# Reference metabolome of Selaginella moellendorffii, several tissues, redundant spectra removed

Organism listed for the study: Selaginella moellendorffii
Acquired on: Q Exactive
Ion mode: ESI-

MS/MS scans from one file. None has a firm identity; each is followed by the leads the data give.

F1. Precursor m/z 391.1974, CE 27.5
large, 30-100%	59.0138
Ion C18H31O9-, likely [M-H]- of C18H32O9; structure open. (p = 0.81)

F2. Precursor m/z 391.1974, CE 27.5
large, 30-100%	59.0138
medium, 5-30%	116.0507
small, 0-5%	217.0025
Small ions: 116.0507 C8H6N-, 59.0138 C2H3O2-. No confident formula. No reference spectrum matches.

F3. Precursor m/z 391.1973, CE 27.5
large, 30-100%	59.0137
Ion C18H31O9-, likely [M-H]- of C18H32O9; structure open. (p = 0.78)

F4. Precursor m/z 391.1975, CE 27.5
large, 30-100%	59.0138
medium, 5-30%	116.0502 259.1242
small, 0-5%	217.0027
Tentative composition C18H31O9-. (p = 0.56)

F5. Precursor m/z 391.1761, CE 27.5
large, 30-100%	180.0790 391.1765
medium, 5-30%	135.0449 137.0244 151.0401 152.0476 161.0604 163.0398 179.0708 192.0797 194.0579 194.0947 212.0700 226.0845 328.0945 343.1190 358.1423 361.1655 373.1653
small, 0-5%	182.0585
Mass differences fit H2O to 373.1653, CH2O to 361.1655. Assigned ions: 373.1653 C21H25O6-, 361.1655 C20H25O6-, 343.1190 C19H19O6-, 179.0708 C10H11O3-, 137.0244 C7H5O3-, 135.0449 C8H7O2-. Tentatively COc1cc(CC(CO)c2cc(CCCO)cc(OC)c2O)cc(OC)c1O or a related isomer (C21H28O7, [M-H]-). (p = 0.52).
Structure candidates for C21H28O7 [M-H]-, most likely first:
- COc1cc(CC(CO)c2cc(CCCO)cc(OC)c2O)cc(OC)c1O, p=0.36
- COc1cc(CC(C)C(O)(CO)Cc2cc(OC)c(O)c(OC)c2)ccc1O, p=0.04
- none of these, p=0.60

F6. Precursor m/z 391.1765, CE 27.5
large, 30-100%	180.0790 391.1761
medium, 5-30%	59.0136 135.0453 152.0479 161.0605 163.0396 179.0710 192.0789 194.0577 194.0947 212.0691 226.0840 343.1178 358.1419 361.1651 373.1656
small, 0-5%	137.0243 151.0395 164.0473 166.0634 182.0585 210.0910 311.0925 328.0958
Mass differences fit H2O to 373.1656. Main product ions: 361.1651 C20H25O6-, 179.0710 C10H11O3-, 135.0453 C8H7O2-, 59.0136 C2H3O2-. Tentatively COc1cc(CC(CO)c2cc(CCCO)cc(OC)c2O)cc(OC)c1O or a related isomer (C21H28O7, [M-H]-). (p = 0.52).
Structure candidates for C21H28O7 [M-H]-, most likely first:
- COc1cc(CC(CO)c2cc(CCCO)cc(OC)c2O)cc(OC)c1O, p=0.36
- COc1cc(CC(C)C(O)(CO)Cc2cc(OC)c(O)c(OC)c2)ccc1O, p=0.04
- none of these, p=0.60

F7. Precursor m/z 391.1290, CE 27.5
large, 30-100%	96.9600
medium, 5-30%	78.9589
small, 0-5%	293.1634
Formula candidates: C14H23N4O7S- (87% of fragment height). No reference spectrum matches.

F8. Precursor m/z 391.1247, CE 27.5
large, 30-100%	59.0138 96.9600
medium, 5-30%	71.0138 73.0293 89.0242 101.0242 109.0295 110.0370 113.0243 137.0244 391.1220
Main product ions: 137.0244 C7H5O3-, 101.0242 C4H5O3-, 73.0293 C3H5O2-, 59.0138 C2H3O2-. Ion C16H23O11-, likely [M-H]- of C16H24O11; structure open. (p = 0.83).
Structure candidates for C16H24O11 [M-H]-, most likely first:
- Shanzhiside, CC1(O)CC(O)C2C(C(=O)O)=COC(OC3OC(CO)C(O)C(O)C3O)C21, p=0.12
- CC(=O)OCC1OC=CC(OC(C)=O)C1OC1OC(CO)C(O)C(O)C1O, p=0.05
- none of these, p=0.83

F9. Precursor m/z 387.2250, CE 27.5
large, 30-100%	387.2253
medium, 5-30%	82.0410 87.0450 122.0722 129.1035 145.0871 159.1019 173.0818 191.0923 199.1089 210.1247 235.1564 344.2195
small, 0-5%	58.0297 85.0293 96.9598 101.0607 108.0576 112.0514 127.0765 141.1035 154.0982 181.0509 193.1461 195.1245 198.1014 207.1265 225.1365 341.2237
Mass differences fit HNCO to 344.2195. Fragments: 191.0923 C8H15O5-, 122.0722 C6H8N3-. Tentative composition C17H31N4O6-. (p = 0.51)

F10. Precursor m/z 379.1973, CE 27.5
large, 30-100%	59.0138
Ion C17H31O9-, likely [M-H]- of C17H32O9; structure open. (p = 0.89)

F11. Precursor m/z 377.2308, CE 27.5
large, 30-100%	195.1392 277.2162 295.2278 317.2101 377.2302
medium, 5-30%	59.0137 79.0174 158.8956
Mass differences fit C2H4O2 to 317.2101. Small ions: 59.0137 C2H3O2-. No confident formula. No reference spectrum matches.

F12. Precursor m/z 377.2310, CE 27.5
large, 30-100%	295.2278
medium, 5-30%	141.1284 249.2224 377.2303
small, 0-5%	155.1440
Small ions: 141.1284 C9H17O-. No confident formula. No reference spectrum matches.

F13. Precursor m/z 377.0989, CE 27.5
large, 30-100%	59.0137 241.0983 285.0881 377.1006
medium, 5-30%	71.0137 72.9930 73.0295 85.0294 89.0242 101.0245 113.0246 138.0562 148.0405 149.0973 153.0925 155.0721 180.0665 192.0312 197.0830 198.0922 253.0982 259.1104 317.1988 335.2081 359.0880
Mass differences fit H2O to 359.0880. Fragments: 285.0881 C15H13N2O4-, 253.0982 C15H13N2O2-, 241.0983 C14H13N2O2-, 180.0665 C9H10NO3-, 148.0405 C8H6NO2-, 59.0137 C2H3O2-. Tentative composition C17H17N2O8-. (p = 0.58)

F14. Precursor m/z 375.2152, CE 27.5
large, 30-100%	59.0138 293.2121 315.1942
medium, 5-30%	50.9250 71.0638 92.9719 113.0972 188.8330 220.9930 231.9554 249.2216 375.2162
Mass differences fit C2H4O2 to 315.1942. Small ions: 113.0972 C7H13O-, 59.0138 C2H3O2-. No confident formula. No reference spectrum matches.

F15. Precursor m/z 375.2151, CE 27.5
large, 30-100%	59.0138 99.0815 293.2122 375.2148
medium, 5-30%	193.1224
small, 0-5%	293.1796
Small ions: 99.0815 C6H11O-, 59.0138 C2H3O2-. No confident formula. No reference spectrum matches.

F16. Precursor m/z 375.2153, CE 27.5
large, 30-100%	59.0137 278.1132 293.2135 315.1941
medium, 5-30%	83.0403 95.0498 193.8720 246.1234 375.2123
Mass differences fit C2H4O2 to 315.1941. Small ions: 59.0137 C2H3O2-. No confident formula. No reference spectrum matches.
